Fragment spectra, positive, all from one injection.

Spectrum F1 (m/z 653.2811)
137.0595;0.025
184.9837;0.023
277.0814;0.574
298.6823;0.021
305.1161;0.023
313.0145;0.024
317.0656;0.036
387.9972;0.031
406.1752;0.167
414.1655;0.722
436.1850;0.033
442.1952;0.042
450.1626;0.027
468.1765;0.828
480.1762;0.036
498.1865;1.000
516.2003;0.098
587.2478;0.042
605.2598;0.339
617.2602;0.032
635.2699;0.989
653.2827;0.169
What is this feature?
Best ion formula, uncertain: C33H41N4O10+. This ion alone may not settle the call. Observed at 302 s.
Peak assignments: 653.2827: precursor; 635.2699: C33H39N4O9+ loss of H2O; 605.2598: C32H37N4O8+ loss of CH4O2; 498.1865: C25H28N3O8+; 468.1765: C24H26N3O7+; 414.1655: C21H24N3O6+; 406.1752: C23H24N3O4+; 277.0814: C13H13N2O5+

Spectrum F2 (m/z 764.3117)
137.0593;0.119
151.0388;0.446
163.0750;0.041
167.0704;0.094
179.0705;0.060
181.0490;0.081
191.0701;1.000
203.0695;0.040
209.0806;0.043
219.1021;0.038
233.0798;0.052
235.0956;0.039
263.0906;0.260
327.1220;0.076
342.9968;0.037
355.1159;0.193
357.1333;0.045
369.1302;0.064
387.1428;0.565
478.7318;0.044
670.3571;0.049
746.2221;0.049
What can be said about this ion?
[M+NH4]+ of C37H46O16; a weak lead is COc1cc(C2OC(c3cc(OC)c(OC(CO)C(O)c4ccc(OC5OC(CO)C(O)C(O)C5O)c(OC)c4)c(OC)c3)C3COCC23)ccc1O or something close to it. Class: Lignan glycosides. Observed at 302 s.
Peak assignments: 387.1428: C21H23O7+; 357.1333: C20H21O6+; 327.1220: C19H19O5+; 263.0906: C14H15O5+; 209.0806: C11H13O4+; 203.0695: C12H11O3+; 191.0701: C11H11O3+; 181.0490: C9H9O4+; 179.0705: C10H11O3+; 167.0704: C9H11O3+; 163.0750: C10H11O2+; 151.0388: C8H7O3+; 137.0593: C8H9O2+

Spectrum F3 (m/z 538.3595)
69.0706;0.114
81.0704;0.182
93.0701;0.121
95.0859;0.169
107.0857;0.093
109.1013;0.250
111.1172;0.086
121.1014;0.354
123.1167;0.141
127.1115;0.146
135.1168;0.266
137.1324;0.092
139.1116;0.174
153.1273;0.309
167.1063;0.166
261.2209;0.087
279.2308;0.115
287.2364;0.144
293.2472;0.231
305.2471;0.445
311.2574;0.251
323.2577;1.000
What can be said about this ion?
Ion formula C26H52NO10+; adduct and structure open. This scan alone may not settle the call. Observed at 320 s.
Peak assignments: 311.2574: C19H35O3+; 293.2472: C19H33O2+; 287.2364: C20H31O+; 279.2308: C18H31O2+; 261.2209: C18H29O+; 167.1063: C10H15O2+; 153.1273: C10H17O+; 139.1116: C9H15O+; 137.1324: C10H17+; 135.1168: C10H15+; 127.1115: C8H15O+; 123.1167: C9H15+; 121.1014: C9H13+; 111.1172: C8H15+; 109.1013: C8H13+; 107.0857: C8H11+; 95.0859: C7H11+; 93.0701: C7H9+; 81.0704: C6H9+; 69.0706: C5H9+

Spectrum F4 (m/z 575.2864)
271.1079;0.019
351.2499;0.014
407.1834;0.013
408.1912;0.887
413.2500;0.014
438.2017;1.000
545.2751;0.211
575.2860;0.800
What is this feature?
Best ion formula, uncertain: C32H39N4O6+. Observed at 307 s.
Peak assignments: 575.2860: precursor; 545.2751: C31H37N4O5+ loss of CH2O; 438.2017: C24H28N3O5+; 408.1912: C23H26N3O4+

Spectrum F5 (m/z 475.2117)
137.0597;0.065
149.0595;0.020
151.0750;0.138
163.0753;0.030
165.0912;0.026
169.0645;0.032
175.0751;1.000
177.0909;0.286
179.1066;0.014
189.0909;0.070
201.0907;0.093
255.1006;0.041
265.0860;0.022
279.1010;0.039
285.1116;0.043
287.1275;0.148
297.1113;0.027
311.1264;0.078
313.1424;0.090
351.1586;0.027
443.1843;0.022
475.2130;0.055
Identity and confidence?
Best ion formula, uncertain: C29H31O6+. Observed at 311 s.
Peak assignments: 475.2130: precursor; 313.1424: C19H21O4+; 287.1275: C17H19O4+; 285.1116: C17H17O4+; 255.1006: C16H15O3+; 201.0907: C13H13O2+; 189.0909: C12H13O2+; 177.0909: C11H13O2+; 175.0751: C11H11O2+; 151.0750: C9H11O2+; 137.0597: C8H9O2+

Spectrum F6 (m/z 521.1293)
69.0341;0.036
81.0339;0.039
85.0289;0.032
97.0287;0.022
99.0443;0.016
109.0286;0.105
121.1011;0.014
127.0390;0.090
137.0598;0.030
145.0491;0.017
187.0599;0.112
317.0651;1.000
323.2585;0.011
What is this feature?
Ion C24H25O13+, likely [M+H]+ of C24H24O13; structure open. Class: Flavonoids. Observed at 314 s.
Peak assignments: 317.0651: C16H13O7+; 187.0599: C8H11O5+; 127.0390: C6H7O3+; 109.0286: C6H5O2+
Structure candidates for C24H24O13 [M+H]+, most likely first: isorhamnetin 3-(6''-acetylgalactoside), COc1cc(-c2oc3cc(O)cc(O)c3c(=O)c2OC2OC(COC(C)=O)C(O)C(O)C2O)ccc1O (0.15); something else (0.85)

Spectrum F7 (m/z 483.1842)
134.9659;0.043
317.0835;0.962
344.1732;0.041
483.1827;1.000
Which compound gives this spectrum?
Ion C21H32NaO11+, likely [M+Na]+ of C21H32O11; structure open. This scan alone may not settle the call. Observed at 318 s.
Peak assignments: 483.1827: precursor; 317.0835: C11H18NaO9+

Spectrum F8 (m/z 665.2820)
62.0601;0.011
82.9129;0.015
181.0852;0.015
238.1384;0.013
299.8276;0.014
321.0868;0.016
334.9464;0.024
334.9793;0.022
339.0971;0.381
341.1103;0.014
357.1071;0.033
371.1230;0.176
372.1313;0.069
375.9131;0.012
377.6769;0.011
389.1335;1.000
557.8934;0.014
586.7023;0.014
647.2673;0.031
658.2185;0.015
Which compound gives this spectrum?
Best ion formula, uncertain: C31H46NaO14+. This scan alone may not settle the call. Some main peaks are unassigned, so the spectrum may be mixed. Observed at 299 s.

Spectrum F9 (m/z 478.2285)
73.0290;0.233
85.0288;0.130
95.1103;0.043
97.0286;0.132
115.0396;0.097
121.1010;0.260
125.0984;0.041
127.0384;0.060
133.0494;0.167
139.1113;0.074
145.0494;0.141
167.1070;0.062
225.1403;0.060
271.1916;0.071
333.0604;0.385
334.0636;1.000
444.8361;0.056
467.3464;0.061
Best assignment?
Ion formula C21H36NO11+; adduct and structure open. This scan alone may not settle the call. Some main peaks are unassigned, so the spectrum may be mixed. Observed at 318 s.

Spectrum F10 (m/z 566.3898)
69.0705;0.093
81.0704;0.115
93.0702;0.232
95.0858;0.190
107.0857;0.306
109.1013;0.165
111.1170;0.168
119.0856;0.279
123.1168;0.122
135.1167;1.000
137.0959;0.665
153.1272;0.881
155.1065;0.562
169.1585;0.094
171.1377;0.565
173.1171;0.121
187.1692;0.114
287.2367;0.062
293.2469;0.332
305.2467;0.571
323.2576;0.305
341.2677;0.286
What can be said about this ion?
Best ion formula, uncertain: C28H56NO10+. This scan alone may not settle the call. Observed at 307 s.
Peak assignments: 341.2677: C20H37O4+; 305.2467: C20H33O2+; 293.2469: C19H33O2+; 287.2367: C20H31O+; 187.1692: C11H23O2+; 173.1171: C9H17O3+; 171.1377: C10H19O2+; 169.1585: C11H21O+; 155.1065: C9H15O2+; 153.1272: C10H17O+; 137.0959: C9H13O+; 135.1167: C10H15+; 123.1168: C9H15+; 119.0856: C9H11+; 111.1170: C8H15+; 109.1013: C8H13+; 107.0857: C8H11+; 95.0858: C7H11+; 93.0702: C7H9+; 81.0704: C6H9+; 69.0705: C5H9+

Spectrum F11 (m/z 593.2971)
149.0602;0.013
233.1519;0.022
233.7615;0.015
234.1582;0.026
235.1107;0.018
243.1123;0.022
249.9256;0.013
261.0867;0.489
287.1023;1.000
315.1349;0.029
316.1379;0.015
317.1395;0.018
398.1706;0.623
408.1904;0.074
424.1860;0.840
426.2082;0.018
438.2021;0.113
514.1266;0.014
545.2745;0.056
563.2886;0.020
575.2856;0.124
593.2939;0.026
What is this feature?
Best ion formula, uncertain: C32H41N4O7+. Observed at 301 s.
Peak assignments: 593.2939: precursor; 575.2856: C32H39N4O6+ loss of H2O; 545.2745: C31H37N4O5+ loss of CH4O2; 438.2021: C24H28N3O5+; 424.1860: C23H26N3O5+; 408.1904: C23H26N3O4+; 398.1706: C21H24N3O5+; 287.1023: C15H15N2O4+; 261.0867: C13H13N2O4+

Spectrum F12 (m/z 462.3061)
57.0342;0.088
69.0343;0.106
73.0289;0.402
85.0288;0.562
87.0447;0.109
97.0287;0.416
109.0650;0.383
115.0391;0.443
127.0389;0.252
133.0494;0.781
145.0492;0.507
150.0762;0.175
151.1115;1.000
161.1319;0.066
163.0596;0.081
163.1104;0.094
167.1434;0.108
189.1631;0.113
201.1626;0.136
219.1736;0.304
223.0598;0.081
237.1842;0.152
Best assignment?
Best ion formula, uncertain: C23H44NO8+. Observed at 312 s.
Peak assignments: 237.1842: C15H25O2+; 223.0598: C11H11O5+; 219.1736: C15H23O+; 189.1631: C14H21+; 167.1434: C11H19O+; 163.0596: C6H11O5+; 161.1319: C12H17+; 151.1115: C10H15O+; 150.0762: C5H12NO4+; 145.0492: C6H9O4+; 133.0494: C5H9O4+; 127.0389: C6H7O3+; 115.0391: C5H7O3+; 109.0650: C7H9O+; 97.0287: C5H5O2+; 87.0447: C4H7O2+; 85.0288: C4H5O2+; 73.0289: C3H5O2+; 69.0343: C4H5O+; 57.0342: C3H5O+

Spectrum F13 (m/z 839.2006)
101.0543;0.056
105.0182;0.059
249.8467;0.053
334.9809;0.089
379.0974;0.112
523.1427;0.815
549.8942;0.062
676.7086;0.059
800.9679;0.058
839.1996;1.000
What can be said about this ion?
Ion C38H40NaO20+, likely [M+Na]+ of C38H40O20; structure open. Observed at 297 s.
Peak assignments: 839.1996: precursor; 379.0974: C25H15O4+; 105.0182: C3H5O4+
Structure candidates for C38H40O20 [M+Na]+, most likely first: COc1cc(C=CC(=O)OCC2OC(Oc3c(-c4ccc(O)c(OC)c4)oc4cc(O)cc(O)c4c3=O)C(OC3OC(CO)C(O)C(O)C3O)C(O)C2O)ccc1O (in silico) (0.05); COc1cc(C=CC(=O)OCC2OC(OC3C(Oc4c(-c5ccc(O)c(OC)c5)oc5cc(O)cc(O)c5c4=O)OC(CO)C(O)C3O)C(O)C(O)C2O)ccc1O (0.04); COc1cc(C=CC(=O)OC2C(OCC3OC(Oc4c(-c5ccc(O)c(OC)c5)oc5cc(O)cc(O)c5c4=O)C(O)C(O)C3O)OC(CO)C(O)C2O)ccc1O (in silico) (0.03); something else (0.88)

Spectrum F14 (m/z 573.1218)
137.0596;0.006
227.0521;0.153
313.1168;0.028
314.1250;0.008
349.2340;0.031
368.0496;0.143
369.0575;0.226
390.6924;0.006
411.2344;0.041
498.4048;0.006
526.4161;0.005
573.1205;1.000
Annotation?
[M+Na]+ of C25H26O14; a weak lead is Syringetin 3-(6''-acetylglucoside), COc1cc(-c2oc3cc(O)cc(O)c3c(=O)c2OC2OC(COC(C)=O)C(O)C(O)C2O)cc(OC)c1O or something close to it. Class: Flavonoids. Observed at 310 s.
Peak assignments: 573.1205: precursor; 369.0575: C17H14NaO8+; 368.0496: C17H13NaO8+•; 227.0521: C8H12NaO6+
Structure candidates for C25H26O14 [M+Na]+, most likely first: Syringetin 3-(6''-acetylglucoside), COc1cc(-c2oc3cc(O)cc(O)c3c(=O)c2OC2OC(COC(C)=O)C(O)C(O)C2O)cc(OC)c1O (0.21); something else (0.79)

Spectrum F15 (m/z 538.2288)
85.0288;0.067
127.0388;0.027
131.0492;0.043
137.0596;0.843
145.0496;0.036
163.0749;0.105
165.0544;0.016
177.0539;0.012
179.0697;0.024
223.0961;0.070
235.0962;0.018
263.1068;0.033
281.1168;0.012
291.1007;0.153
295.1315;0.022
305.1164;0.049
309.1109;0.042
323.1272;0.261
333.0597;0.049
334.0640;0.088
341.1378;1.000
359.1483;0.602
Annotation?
[M+NH4]+ of C26H32O11; a weak lead is Matairesinoside, COc1cc(CC2COC(=O)C2Cc2ccc(OC3OC(CO)C(O)C(O)C3O)c(OC)c2)ccc1O or something close to it. Class: Lignan glycosides. Observed at 300 s.
Peak assignments: 359.1483: C20H23O6+; 341.1378: C20H21O5+; 333.0597: C16H13O8+; 291.1007: C19H15O3+; 223.0961: C12H15O4+; 163.0749: C10H11O2+; 137.0596: C8H9O2+; 131.0492: C9H7O+; 85.0288: C4H5O2+
Structure candidates for C26H32O11 [M+NH4]+, most likely first: Matairesinoside, COc1cc(CC2COC(=O)C2Cc2ccc(OC3OC(CO)C(O)C(O)C3O)c(OC)c2)ccc1O (0.53); Styraxlignolide d, COc1cc(CC2C(=O)OCC2Cc2ccc(OC3OC(CO)C(O)C(O)C3O)c(OC)c2)ccc1O (0.08); something else (0.39)

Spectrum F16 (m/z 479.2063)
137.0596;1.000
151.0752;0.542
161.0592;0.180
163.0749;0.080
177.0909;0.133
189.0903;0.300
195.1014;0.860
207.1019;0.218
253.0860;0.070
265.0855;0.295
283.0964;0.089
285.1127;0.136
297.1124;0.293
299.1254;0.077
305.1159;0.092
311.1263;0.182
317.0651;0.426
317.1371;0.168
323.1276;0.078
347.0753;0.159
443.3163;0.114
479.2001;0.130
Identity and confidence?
Best ion formula, uncertain: C28H31O7+. Observed at 312 s.
Peak assignments: 323.1276: C20H19O4+; 317.1371: C18H21O5+; 317.0651: C16H13O7+; 305.1159: C20H17O3+; 297.1124: C18H17O4+; 285.1127: C17H17O4+; 283.0964: C17H15O4+; 265.0855: C17H13O3+; 253.0860: C16H13O3+; 207.1019: C12H15O3+; 195.1014: C11H15O3+; 189.0903: C12H13O2+; 177.0909: C11H13O2+; 163.0749: C10H11O2+; 161.0592: C10H9O2+; 151.0752: C9H11O2+; 137.0596: C8H9O2+

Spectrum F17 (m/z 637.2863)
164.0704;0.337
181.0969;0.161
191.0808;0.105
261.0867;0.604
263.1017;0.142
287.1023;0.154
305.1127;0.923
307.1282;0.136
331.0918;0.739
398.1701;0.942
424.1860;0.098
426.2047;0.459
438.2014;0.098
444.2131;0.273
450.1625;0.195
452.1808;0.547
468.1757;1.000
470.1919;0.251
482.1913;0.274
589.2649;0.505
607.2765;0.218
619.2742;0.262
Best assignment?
Formula candidates: C33H41N4O9+ (score 0.15, explains 100%). Neutral losses: H2O to 619.2742, CH2O to 607.2765. Observed at 302 s.

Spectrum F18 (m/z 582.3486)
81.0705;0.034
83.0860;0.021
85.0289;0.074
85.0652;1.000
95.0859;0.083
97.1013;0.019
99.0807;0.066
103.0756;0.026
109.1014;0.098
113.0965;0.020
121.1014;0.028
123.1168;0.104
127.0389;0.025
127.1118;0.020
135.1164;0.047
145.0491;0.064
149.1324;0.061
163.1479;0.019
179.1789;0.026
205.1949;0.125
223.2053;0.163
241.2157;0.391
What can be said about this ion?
Ion C27H52NO12+, likely [M+NH4]+ of C27H48O12; structure open. This scan alone may not settle the call. Observed at 321 s.
Peak assignments: 241.2157: C15H29O2+; 223.2053: C15H27O+; 205.1949: C15H25+; 149.1324: C11H17+; 145.0491: C6H9O4+; 135.1164: C10H15+; 123.1168: C9H15+; 109.1014: C8H13+; 99.0807: C6H11O+; 95.0859: C7H11+; 85.0652: C5H9O+; 85.0289: C4H5O2+

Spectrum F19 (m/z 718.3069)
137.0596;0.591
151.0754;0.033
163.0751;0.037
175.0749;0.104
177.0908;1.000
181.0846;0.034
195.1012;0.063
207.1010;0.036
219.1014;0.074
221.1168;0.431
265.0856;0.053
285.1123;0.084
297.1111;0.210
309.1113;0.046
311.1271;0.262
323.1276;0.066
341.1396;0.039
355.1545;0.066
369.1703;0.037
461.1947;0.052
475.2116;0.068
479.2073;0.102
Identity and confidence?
Ion C36H48NO14+, likely [M+NH4]+ of C36H44O14; structure open. This scan alone may not settle the call. Observed at 311 s.
Peak assignments: 479.2073: C28H31O7+; 475.2116: C29H31O6+; 461.1947: C28H29O6+; 355.1545: C21H23O5+; 323.1276: C20H19O4+; 311.1271: C19H19O4+; 309.1113: C19H17O4+; 297.1111: C18H17O4+; 285.1123: C17H17O4+; 265.0856: C17H13O3+; 221.1168: C13H17O3+; 219.1014: C13H15O3+; 195.1012: C11H15O3+; 177.0908: C11H13O2+; 175.0749: C11H11O2+; 137.0596: C8H9O2+

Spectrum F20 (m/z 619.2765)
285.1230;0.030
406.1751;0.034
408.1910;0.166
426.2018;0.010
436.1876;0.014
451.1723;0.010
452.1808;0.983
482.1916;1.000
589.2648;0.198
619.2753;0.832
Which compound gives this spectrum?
Ion C33H39N4O8+, likely [M+H]+ of C33H38N4O8; structure open. Observed at 307 s.
Peak assignments: 619.2753: precursor; 589.2648: C32H37N4O7+ loss of CH2O; 482.1916: C25H28N3O7+; 452.1808: C24H26N3O6+; 408.1910: C23H26N3O4+

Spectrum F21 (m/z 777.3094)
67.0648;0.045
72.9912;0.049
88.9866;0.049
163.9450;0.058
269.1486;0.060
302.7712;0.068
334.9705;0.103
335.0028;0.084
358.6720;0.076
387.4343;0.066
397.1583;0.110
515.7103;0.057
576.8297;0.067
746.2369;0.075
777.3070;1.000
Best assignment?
Best ion formula, uncertain: C40H50NaO14+. This scan alone may not settle the call. Observed at 300 s.

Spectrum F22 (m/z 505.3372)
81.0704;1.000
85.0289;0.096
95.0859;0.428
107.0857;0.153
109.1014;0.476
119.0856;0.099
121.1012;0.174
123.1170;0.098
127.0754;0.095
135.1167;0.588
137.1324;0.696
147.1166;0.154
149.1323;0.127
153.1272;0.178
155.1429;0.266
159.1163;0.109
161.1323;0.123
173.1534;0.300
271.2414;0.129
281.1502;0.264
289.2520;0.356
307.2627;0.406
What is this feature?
Formula candidates: C26H49O9+ (score 0.74, explains 89%). Top candidate: [M+H]+ of C26H48O9. Assuming C26H49O9+: fragment formulas: 307.2627 C20H35O2+, 271.2414 C20H31+, 173.1534 C10H21O2+, 161.1323 C12H17+, 159.1163 C12H15+, 155.1429 C10H19O+, 153.1272 C10H17O+, 149.1323 C11H17+, 147.1166 C11H15+, 137.1324 C10H17+, 135.1167 C10H15+, 127.0754 C7H11O2+, 123.1170 C9H15+, 121.1012 C9H13+, 119.0856 C9H11+, 109.1014 C8H13+, 107.0857 C8H11+, 95.0859 C7H11+, 85.0289 C4H5O2+, 81.0704 C6H9+. Observed at 304 s.

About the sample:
Sample origin: Larix laricina
Instrument: Orbitrap Fusion
Run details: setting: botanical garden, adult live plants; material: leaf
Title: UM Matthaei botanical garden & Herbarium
